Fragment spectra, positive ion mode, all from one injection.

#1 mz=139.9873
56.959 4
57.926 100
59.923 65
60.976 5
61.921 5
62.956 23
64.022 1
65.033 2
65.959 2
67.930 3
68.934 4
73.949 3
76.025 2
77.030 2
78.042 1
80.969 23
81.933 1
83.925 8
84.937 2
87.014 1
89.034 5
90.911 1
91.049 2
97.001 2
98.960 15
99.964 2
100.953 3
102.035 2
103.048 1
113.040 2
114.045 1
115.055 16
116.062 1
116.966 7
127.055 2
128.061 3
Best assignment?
Reads as inorganic or metal-containing ion. This scan alone may not settle the call. Confidence 0.78. Eluted at 6.6 min.

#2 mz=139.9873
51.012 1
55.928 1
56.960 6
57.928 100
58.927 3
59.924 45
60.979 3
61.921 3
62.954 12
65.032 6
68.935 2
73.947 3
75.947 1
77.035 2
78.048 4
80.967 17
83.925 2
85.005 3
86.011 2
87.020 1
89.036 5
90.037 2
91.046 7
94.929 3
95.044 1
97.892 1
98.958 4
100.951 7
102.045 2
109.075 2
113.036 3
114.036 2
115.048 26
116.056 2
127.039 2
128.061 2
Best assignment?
Reads as inorganic or metal-containing ion. This scan alone may not settle the call. Confidence 0.78. Eluted at 6.8 min.

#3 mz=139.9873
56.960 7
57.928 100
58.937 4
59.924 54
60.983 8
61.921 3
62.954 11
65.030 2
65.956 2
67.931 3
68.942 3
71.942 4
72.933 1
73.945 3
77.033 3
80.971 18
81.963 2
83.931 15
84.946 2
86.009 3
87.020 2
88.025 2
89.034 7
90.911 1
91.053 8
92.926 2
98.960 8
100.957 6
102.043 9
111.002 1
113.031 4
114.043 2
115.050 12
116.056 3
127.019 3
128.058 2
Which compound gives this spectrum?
Reads as inorganic or metal-containing ion. This scan alone may not settle the call. Confidence 0.77. Eluted at 6.5 min.

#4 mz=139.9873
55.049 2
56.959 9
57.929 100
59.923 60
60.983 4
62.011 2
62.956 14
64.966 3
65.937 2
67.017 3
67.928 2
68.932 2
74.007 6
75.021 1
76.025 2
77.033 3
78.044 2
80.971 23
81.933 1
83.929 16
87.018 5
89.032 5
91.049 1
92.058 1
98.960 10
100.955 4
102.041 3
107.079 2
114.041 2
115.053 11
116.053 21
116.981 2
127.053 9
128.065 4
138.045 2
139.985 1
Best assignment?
Reads as inorganic or metal-containing ion. This scan alone may not settle the call. Confidence 0.78. Eluted at 6.4 min.

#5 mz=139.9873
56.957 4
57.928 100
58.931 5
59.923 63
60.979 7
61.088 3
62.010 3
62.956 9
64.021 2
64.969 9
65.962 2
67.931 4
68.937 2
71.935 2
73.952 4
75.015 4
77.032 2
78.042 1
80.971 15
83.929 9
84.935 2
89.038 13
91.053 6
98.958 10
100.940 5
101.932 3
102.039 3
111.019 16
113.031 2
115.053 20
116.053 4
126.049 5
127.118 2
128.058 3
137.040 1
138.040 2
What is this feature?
Reads as inorganic or metal-containing ion. This scan alone may not settle the call. Confidence 0.78. Eluted at 6.5 min.

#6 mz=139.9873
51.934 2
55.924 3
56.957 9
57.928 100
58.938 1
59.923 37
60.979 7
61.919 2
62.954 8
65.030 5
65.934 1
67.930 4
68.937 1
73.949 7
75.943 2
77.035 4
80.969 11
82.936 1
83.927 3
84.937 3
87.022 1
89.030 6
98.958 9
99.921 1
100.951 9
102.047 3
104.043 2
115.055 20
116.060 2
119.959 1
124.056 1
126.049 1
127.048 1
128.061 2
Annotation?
Reads as inorganic or metal-containing ion. This scan alone may not settle the call. Confidence 0.78. Eluted at 6.7 min.

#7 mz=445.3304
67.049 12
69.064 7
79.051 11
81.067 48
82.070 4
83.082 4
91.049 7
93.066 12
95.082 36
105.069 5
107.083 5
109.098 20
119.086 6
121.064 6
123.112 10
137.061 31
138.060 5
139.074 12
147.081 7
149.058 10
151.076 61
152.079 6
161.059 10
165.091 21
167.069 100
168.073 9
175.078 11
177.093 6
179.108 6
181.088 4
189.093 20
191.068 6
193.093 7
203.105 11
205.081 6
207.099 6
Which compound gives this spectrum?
Tentative composition C28H45O4+. This scan alone may not settle the call. Some main peaks are unassigned, so the spectrum may be mixed. Eluted at 6.5 min.

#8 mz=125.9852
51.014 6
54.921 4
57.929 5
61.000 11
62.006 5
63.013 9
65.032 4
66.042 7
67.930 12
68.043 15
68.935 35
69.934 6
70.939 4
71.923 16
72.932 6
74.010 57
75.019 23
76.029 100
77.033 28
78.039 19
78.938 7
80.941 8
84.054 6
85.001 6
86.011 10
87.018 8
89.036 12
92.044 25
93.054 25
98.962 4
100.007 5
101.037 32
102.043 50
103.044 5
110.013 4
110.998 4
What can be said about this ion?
No formula scored well. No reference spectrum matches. Eluted at 7.0 min.

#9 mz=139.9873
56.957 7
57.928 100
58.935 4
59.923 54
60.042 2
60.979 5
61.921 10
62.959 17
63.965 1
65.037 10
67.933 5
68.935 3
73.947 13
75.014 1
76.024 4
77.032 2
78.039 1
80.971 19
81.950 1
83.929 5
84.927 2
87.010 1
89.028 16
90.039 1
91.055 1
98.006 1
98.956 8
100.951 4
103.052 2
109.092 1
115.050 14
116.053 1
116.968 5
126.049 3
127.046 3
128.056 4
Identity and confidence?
Reads as inorganic or metal-containing ion. This scan alone may not settle the call. Confidence 0.77. Eluted at 6.8 min.

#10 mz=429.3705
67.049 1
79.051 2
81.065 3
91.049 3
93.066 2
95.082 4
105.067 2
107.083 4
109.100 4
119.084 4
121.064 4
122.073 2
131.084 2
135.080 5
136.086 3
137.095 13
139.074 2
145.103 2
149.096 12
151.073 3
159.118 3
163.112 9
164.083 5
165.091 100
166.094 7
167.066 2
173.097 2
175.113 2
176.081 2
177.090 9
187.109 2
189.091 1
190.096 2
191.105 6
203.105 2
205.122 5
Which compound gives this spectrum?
Likely formula C29H48O2 ([M+H]+, ion C29H49O2+). Confidence 0.74. Eluted at 6.8 min.
Fragment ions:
109.100 = C8H13+
135.080 = C9H11O+
137.095 = C9H13O+
149.096 = C10H13O+
163.112 = C11H15O+
165.091 = C10H13O2+
177.090 = C11H13O2+
205.122 = C13H17O2+
Chance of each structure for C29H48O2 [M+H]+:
0.30 C=C(C)CCCC(C)CCCC(C)CCCC1(C)CCc2c(C)c(O)c(C)c(C)c2O1
0.05 CCCCCCCCCCCCCC=CCC1(C)CCc2c(C)c(O)c(C)c(C)c2O1
0.04 C=C(C)C(CCC(C)CCCC(C)C)CCC1(C)CCc2c(C)c(O)c(C)c(C)c2O1
0.04 Cc1c(C)c2c(c(C)c1O)CCC(C)(CCCC(C)CCCC(C)CCC1CC1C)O2
0.57 something else

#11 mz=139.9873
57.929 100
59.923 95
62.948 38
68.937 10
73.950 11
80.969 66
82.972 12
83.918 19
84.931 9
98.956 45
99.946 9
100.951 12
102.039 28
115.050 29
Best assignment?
Reads as inorganic or metal-containing ion. This scan alone may not settle the call. Confidence 0.78. Eluted at 7.0 min.

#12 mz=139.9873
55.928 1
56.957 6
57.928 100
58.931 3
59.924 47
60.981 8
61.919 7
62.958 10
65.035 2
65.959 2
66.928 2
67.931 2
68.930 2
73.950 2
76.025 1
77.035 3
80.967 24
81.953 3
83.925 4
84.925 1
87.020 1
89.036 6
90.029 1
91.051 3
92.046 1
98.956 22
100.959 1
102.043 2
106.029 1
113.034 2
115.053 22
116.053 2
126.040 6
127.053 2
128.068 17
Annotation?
Reads as inorganic or metal-containing ion. This scan alone may not settle the call. Confidence 0.78. Eluted at 6.9 min.

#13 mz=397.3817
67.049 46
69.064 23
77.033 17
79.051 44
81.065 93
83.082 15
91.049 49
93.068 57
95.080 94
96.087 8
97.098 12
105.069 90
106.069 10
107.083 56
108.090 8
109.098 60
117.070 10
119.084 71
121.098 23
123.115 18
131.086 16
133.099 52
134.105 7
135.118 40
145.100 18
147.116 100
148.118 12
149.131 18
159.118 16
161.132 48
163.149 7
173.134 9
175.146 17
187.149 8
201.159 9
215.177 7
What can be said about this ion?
The ion is C29H49+. Some main peaks are unassigned, so the spectrum may be mixed. Eluted at 6.6 min.

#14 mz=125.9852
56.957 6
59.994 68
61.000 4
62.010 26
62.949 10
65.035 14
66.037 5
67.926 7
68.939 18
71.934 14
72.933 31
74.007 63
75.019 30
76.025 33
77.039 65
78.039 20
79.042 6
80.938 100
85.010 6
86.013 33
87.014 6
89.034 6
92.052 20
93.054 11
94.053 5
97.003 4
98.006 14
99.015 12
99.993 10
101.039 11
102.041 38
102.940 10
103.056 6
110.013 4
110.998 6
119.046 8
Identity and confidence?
No formula scored well. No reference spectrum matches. Eluted at 6.7 min.

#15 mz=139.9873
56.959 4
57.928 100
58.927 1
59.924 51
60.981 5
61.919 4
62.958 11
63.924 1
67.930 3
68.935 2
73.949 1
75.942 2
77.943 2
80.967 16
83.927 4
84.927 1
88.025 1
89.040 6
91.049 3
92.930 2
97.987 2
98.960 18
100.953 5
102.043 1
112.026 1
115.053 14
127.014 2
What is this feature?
Reads as inorganic or metal-containing ion. Confidence 0.80. Eluted at 7.0 min.

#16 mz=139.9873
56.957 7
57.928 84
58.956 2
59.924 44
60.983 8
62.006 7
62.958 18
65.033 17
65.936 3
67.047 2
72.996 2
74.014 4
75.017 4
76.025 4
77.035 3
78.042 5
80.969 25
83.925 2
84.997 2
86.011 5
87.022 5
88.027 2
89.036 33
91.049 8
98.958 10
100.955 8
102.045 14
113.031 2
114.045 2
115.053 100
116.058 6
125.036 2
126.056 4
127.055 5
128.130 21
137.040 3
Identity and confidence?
Reads as inorganic or metal-containing ion. This scan alone may not settle the call. Confidence 0.78. Eluted at 6.6 min.

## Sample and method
Organism: Tasmannia piperita
Mass spectrometer: Xevo G2 XS Tof
Study design: Metabolomics profiling of an extract of the plant Tasmannia piperita, studied as a natural fungicide. Runs include data-dependent acquisitions of different extract preparations and acquisitions at different collision energy ramps.
Preparation in this study: Plant extract analysed by UPLC-QTOF (Xevo G2 XS) in data-dependent acquisition mode.
Material: plant extract
Method: collision energy ramp 30-45 V
Title: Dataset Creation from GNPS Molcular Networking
